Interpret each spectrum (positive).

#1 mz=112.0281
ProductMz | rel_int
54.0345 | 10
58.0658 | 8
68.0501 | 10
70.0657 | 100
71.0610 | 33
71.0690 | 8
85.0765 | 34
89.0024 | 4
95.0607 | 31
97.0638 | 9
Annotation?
Small ions: 54.0345 C3H4N+. No formula scored well. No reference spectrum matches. It comes off at 20.3 min.

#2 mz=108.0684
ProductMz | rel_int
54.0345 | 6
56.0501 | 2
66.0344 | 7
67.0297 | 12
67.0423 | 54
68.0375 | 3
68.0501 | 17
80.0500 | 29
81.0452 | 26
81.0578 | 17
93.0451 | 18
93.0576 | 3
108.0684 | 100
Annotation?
Mass differences fit HCN to 81.0578. Small ions: 93.0451 C5H5N2+, 81.0452 C4H5N2+, 80.0500 C5H6N+, 68.0501 C4H6N+, 67.0297 C3H3N2+, 66.0344 C4H4N+, 54.0345 C3H4N+. No formula scored well. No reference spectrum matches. It comes off at 20.3 min.

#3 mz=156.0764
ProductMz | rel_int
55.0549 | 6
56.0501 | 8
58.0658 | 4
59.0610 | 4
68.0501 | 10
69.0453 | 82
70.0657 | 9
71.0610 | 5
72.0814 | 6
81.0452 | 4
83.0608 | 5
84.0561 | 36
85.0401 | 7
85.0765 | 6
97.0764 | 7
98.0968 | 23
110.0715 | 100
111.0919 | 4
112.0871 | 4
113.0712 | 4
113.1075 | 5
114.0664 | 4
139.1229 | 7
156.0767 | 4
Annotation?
Likely formula C6H9N3O2 ([M+H]+, ion C6H10N3O2+). It comes off at 20.3 min.
Peak formulas, by exact mass: 156.0767 = C6H10N3O2+ (precursor) | 112.0871 = C5H10N3+ (CO2 lost) | 110.0715 = C5H8N3+ (CH2O2 lost) | 97.0764 = C5H9N2+ (CHNO2 lost) | 85.0765 = C4H9N2+ (C2HNO2 lost) | 85.0401 = C3H5N2O+ (C3H5NO lost) | 84.0561 = C3H6N3+ (C3H4O2 lost) | 83.0608 = C4H7N2+ (C2H3NO2 lost) | 72.0814 = C4H10N+ (C2N2O2 lost) | 71.0610 = C3H7N2+ (C3H3NO2 lost) | 70.0657 = C4H8N+ (C2H2N2O2 lost) | 69.0453 = C3H5N2+ (C3H5NO2 lost) | 68.0501 = C4H6N+ (C2H4N2O2 lost) | 59.0610 = C2H7N2+ (C4H3NO2 lost) | 56.0501 = C3H6N+ (C3H4N2O2 lost) | 55.0549 = C4H7+ (C2H3N3O2 lost)
Chance of each structure for C6H9N3O2 [M+H]+: histidine, NC(Cc1c[nH]cn1)C(=O)O (0.14) | 3-(1-Pyrazolyl)-alanine, NC(Cn1cccn1)C(=O)O (0.07) | 2-(pyrazol-1-ylamino)propanoic acid, CC(Nn1cccn1)C(=O)O (0.07) | other (0.72)

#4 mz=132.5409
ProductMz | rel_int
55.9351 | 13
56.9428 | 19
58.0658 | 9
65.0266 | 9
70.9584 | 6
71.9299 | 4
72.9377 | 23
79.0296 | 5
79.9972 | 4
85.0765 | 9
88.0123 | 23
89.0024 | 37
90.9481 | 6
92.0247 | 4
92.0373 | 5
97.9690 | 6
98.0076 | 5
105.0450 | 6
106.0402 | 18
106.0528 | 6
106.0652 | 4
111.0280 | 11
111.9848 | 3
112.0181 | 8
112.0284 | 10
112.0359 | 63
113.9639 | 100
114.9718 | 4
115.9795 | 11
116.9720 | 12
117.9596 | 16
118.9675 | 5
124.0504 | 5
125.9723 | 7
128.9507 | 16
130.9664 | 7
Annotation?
No formula scored well. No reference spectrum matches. It comes off at 20.3 min.

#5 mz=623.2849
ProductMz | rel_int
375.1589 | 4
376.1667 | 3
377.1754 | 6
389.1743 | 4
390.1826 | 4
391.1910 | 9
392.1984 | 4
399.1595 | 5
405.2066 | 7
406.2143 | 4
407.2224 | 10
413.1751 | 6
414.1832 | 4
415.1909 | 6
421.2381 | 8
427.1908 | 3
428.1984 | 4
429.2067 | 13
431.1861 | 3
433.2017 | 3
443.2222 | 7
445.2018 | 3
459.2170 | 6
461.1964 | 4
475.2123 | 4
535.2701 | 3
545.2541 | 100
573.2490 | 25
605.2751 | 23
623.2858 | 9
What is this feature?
Ion formula probably C36H39N4O6+. It comes off at 20.4 min.
Peak formulas, by exact mass: 623.2858 = C36H39N4O6+ (precursor) | 605.2751 = C36H37N4O5+ (H2O lost) | 573.2490 = C35H33N4O4+ (CH6O2 lost) | 461.1964 = C28H29O6+ (C8H10N4 lost) | 459.2170 = C29H31O5+ (C7H8N4O lost) | 443.2222 = C29H31O4+ (C7H8N4O2 lost) | 429.2067 = C28H29O4+ (C8H10N4O2 lost) | 421.2381 = C27H33O4+ | 415.1909 = C27H27O4+ | 414.1832 = C25H24N3O3+ | 413.1751 = C27H25O4+ | 407.2224 = C26H31O4+ | 406.2143 = C24H28N3O3+ | 405.2066 = C26H29O4+ | 399.1595 = C26H23O4+ | 392.1984 = C23H26N3O3+ | 391.1910 = C25H27O4+ | 377.1754 = C24H25O4+
Chance of each structure for C36H38N4O6 [M+H]+: C=CC1=C(C)c2cc3nc(c(CC(=O)OC)c4[nH]c(cc5[nH]c(cc1n2)c(C)c5CC)c(C)c4C(=O)O)C(C=CC(=O)OC)C3C (0.10) | CCC1=C(C)C(=O)NC1=Cc1[nH]c(C#CC#Cc2[nH]c(C=C3NC(=O)C(C)=C3CC)c(C)c2CCC(=O)O)c(CCC(=O)O)c1C (0.06) | C=Cc1c(C)c2cc3nc(c(CC(=O)OC)c4nc(cc5[nH]c(cc1[nH]2)c(C)c5CC)C(C)=C4C(=O)OC)C(CCC(=O)O)=C3C (0.06) | other (0.78)

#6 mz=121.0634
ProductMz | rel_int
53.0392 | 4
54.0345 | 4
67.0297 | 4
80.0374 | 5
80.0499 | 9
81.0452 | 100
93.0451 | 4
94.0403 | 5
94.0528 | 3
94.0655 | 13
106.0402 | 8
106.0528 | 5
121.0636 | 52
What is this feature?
Small ions: 106.0402 C5H4N3+, 81.0452 C4H5N2+, 80.0499 C5H6N+. No formula scored well. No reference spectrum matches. It comes off at 20.4 min.

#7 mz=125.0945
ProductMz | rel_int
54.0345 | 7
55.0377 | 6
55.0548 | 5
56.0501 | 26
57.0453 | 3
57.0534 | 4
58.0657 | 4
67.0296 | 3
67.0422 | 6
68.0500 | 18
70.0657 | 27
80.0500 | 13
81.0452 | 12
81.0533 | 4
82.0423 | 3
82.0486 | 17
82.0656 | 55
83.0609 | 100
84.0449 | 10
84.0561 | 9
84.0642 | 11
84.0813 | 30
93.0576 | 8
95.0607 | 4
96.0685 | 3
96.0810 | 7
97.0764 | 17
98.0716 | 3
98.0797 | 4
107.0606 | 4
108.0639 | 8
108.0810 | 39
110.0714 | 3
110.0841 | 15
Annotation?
Small ions: 97.0764 C5H9N2+, 96.0810 C6H10N+, 84.0813 C5H10N+, 84.0561 C3H6N3+, 83.0609 C4H7N2+, 82.0656 C5H8N+, 81.0452 C4H5N2+, 80.0500 C5H6N+, 70.0657 C4H8N+, 68.0500 C4H6N+, 56.0501 C3H6N+, 54.0345 C3H4N+. Often a marker: 84.0813 (lysine or pipecolate immonium), 70.0657 (proline immonium); isomers are possible. No formula scored well. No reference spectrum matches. It comes off at 20.4 min.

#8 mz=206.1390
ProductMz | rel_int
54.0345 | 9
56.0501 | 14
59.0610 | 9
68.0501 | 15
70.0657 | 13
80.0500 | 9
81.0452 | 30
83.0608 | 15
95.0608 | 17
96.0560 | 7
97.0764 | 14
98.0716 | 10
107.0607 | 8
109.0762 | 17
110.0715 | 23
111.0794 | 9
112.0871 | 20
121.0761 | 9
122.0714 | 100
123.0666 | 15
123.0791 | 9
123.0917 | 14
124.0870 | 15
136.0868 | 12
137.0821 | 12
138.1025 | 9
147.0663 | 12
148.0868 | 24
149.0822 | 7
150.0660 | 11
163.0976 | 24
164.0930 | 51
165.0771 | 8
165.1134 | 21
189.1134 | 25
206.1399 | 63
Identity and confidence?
Ion formula probably C10H16N5+. It comes off at 20.4 min.
Peak formulas, by exact mass: 206.1399 = C10H16N5+ (precursor) | 189.1134 = C10H13N4+ (NH3 lost) | 165.1134 = C8H13N4+ (C2H3N lost) | 164.0930 = C7H10N5+ (C3H6 lost) | 163.0976 = C8H11N4+ (C2H5N lost) | 149.0822 = C7H9N4+ (C3H7N lost) | 148.0868 = C8H10N3+ (C2H6N2 lost) | 147.0663 = C7H7N4+ (C3H9N lost) | 138.1025 = C7H12N3+ (C3H4N2 lost) | 137.0821 = C6H9N4+ (C4H7N lost) | 136.0868 = C7H10N3+ (C3H6N2 lost) | 124.0870 = C6H10N3+ (C4H6N2 lost) | 123.0917 = C7H11N2+ (C3H5N3 lost) | 123.0666 = C5H7N4+ (C5H9N lost) | 122.0714 = C6H8N3+ (C4H8N2 lost) | 121.0761 = C7H9N2+ (C3H7N3 lost) | 112.0871 = C5H10N3+ (C5H6N2 lost) | 110.0715 = C5H8N3+ (C5H8N2 lost) | 109.0762 = C6H9N2+ (C4H7N3 lost) | 107.0607 = C6H7N2+ (C4H9N3 lost) | 98.0716 = C4H8N3+ (C6H8N2 lost) | 97.0764 = C5H9N2+ (C5H7N3 lost) | 96.0560 = C4H6N3+ (C6H10N2 lost) | 95.0608 = C5H7N2+ (C5H9N3 lost) | 83.0608 = C4H7N2+ (C6H9N3 lost) | 81.0452 = C4H5N2+ (C6H11N3 lost) | 80.0500 = C5H6N+ (C5H10N4 lost) | 70.0657 = C4H8N+ (C6H8N4 lost) | 68.0501 = C4H6N+ (C6H10N4 lost) | 59.0610 = C2H7N2+ (C8H9N3 lost) | 56.0501 = C3H6N+ (C7H10N4 lost) | 54.0345 = C3H4N+ (C7H12N4 lost)

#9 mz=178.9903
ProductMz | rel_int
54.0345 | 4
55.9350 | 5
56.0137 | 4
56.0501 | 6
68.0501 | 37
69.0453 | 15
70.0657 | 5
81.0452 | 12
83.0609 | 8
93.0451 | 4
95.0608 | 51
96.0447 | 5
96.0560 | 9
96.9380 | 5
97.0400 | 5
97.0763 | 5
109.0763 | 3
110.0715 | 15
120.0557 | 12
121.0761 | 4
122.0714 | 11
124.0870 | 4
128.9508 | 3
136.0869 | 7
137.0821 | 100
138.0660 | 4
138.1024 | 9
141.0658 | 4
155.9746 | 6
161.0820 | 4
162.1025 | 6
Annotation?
No formula scored well. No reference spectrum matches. It comes off at 20.4 min.

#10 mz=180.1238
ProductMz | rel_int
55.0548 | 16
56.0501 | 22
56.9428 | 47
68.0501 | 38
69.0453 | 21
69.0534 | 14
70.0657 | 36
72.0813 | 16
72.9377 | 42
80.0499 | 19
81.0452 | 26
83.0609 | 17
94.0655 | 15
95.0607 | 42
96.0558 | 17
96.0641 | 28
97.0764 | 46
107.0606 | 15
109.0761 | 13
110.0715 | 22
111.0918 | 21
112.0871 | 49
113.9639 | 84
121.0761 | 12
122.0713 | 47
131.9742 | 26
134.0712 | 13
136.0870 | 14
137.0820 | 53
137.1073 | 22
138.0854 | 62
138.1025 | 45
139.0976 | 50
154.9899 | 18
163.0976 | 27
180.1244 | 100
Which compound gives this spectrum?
Ion formula probably C8H14N5+. It comes off at 20.4 min.
Peak formulas, by exact mass: 180.1244 = C8H14N5+ (precursor) | 163.0976 = C8H11N4+ (NH3 lost) | 139.0976 = C6H11N4+ (C2H3N lost) | 138.1025 = C7H12N3+ (CH2N2 lost) | 137.0820 = C6H9N4+ (C2H5N lost) | 136.0870 = C7H10N3+ (CH4N2 lost) | 134.0712 = C7H8N3+ (CH6N2 lost) | 122.0713 = C6H8N3+ (C2H6N2 lost) | 121.0761 = C7H9N2+ (CH5N3 lost) | 112.0871 = C5H10N3+ (C3H4N2 lost) | 111.0918 = C6H11N2+ (C2H3N3 lost) | 110.0715 = C5H8N3+ (C3H6N2 lost) | 109.0761 = C6H9N2+ (C2H5N3 lost) | 107.0606 = C6H7N2+ (C2H7N3 lost) | 97.0764 = C5H9N2+ (C3H5N3 lost) | 96.0558 = C4H6N3+ (C4H8N2 lost) | 95.0607 = C5H7N2+ (C3H7N3 lost) | 94.0655 = C6H8N+ (C2H6N4 lost) | 83.0609 = C4H7N2+ (C4H7N3 lost) | 81.0452 = C4H5N2+ (C4H9N3 lost) | 80.0499 = C5H6N+ (C3H8N4 lost) | 72.0813 = C4H10N+ (C4H4N4 lost) | 70.0657 = C4H8N+ (C4H6N4 lost) | 69.0453 = C3H5N2+ (C5H9N3 lost) | 68.0501 = C4H6N+ (C4H8N4 lost) | 56.0501 = C3H6N+ (C5H8N4 lost) | 55.0548 = C4H7+ (C4H7N5 lost)

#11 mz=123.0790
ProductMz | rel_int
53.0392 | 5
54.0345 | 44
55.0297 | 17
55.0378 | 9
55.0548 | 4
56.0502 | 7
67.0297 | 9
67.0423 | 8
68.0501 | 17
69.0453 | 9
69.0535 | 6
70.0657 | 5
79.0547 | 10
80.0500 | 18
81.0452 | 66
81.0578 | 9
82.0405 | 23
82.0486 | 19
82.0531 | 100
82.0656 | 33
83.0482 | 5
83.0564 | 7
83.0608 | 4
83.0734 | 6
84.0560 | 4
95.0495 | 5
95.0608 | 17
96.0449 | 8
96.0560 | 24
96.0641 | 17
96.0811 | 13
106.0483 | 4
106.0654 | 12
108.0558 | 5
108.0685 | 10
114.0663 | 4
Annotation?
Small ions: 96.0560 C4H6N3+, 95.0608 C5H7N2+, 82.0656 C5H8N+, 82.0405 C3H4N3+, 81.0452 C4H5N2+, 80.0500 C5H6N+, 79.0547 C6H7+, 70.0657 C4H8N+, 69.0453 C3H5N2+, 68.0501 C4H6N+, 67.0297 C3H3N2+, 56.0502 C3H6N+, 55.0297 C2H3N2+, 54.0345 C3H4N+, 53.0392 C4H5+. No formula scored well. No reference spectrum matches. It comes off at 20.4 min.

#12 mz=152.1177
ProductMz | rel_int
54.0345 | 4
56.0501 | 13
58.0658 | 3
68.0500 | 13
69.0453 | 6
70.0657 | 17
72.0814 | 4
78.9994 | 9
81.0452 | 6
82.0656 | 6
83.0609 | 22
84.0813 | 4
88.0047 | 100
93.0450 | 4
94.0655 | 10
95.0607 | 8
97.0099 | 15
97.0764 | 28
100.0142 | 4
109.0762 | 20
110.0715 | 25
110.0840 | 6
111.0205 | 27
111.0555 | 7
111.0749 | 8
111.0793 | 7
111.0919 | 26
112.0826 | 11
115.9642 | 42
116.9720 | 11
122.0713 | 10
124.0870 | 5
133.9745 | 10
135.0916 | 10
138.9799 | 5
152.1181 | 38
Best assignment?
Ion formula probably C8H14N3+. It comes off at 20.4 min.

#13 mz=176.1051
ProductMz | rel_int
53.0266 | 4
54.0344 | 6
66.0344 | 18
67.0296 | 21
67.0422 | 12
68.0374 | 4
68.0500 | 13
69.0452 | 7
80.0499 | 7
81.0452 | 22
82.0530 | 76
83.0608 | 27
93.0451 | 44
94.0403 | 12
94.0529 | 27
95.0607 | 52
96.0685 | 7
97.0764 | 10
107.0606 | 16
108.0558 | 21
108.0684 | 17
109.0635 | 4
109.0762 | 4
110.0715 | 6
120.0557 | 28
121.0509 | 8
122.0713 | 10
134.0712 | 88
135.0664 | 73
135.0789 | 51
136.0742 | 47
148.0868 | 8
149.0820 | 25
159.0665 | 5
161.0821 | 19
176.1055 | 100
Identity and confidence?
Small ions: 148.0868 C8H10N3+, 134.0712 C7H8N3+, 122.0713 C6H8N3+, 121.0509 C5H5N4+, 120.0557 C6H6N3+, 110.0715 C5H8N3+, 108.0558 C5H6N3+, 107.0606 C6H7N2+, 97.0764 C5H9N2+, 83.0608 C4H7N2+, 80.0499 C5H6N+, 69.0452 C3H5N2+, 68.0500 C4H6N+, 66.0344 C4H4N+, 54.0344 C3H4N+. No formula scored well. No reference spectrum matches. It comes off at 20.4 min.

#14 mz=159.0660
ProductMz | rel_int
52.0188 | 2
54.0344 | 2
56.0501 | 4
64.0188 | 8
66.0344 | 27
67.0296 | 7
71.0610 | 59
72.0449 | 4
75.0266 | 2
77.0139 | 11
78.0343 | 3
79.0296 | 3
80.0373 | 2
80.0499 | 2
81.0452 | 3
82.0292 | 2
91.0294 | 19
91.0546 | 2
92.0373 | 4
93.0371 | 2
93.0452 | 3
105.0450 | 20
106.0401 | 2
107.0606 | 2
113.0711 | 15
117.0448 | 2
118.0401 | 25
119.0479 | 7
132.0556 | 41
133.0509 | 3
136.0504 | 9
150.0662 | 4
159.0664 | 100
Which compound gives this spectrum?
Composition C8H7N4+; not identified further. It comes off at 20.4 min.
Peak formulas, by exact mass: 159.0664 = C8H7N4+ (precursor) | 133.0509 = C6H5N4+ (C2H2 lost) | 132.0556 = C7H6N3+ (HCN lost) | 119.0479 = C6H5N3+• | 118.0401 = C6H4N3+ (C2H3N lost) | 105.0450 = C6H5N2+ (C2H2N2 lost) | 93.0452 = C5H5N2+ (C3H2N2 lost) | 91.0294 = C5H3N2+ (C3H4N2 lost) | 81.0452 = C4H5N2+ (C4H2N2 lost) | 79.0296 = C4H3N2+ (C4H4N2 lost) | 78.0343 = C5H4N+ (C3H3N3 lost) | 77.0139 = C4HN2+ (C4H6N2 lost) | 67.0296 = C3H3N2+ (C5H4N2 lost) | 66.0344 = C4H4N+ (C4H3N3 lost) | 64.0188 = C4H2N+ (C4H5N3 lost)

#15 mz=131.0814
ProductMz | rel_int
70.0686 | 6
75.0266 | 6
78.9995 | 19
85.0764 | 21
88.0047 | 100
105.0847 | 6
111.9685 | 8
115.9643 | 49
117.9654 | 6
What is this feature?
Ion formula probably C5H11N2O2+. This spectrum alone may not be enough to confirm it. Some main peaks are unassigned, so the spectrum may be mixed. It comes off at 20.4 min.

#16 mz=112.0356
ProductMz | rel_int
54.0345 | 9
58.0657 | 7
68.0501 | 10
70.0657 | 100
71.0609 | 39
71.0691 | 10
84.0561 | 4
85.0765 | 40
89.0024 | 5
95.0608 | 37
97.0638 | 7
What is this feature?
No formula scored well. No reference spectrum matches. It comes off at 20.4 min.

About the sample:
Sample origin: Arabidopsis thaliana
Acquired on: Q Exactive
Time: 3 h after wounding
Method: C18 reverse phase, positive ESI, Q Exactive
Material: leaves
Extract: methanol-water (1:1)
Genotype: wild type (Col)
Treatment: wounding
Setting: ambient light
Project: Athaliana WT mutant 0-6h positive mode
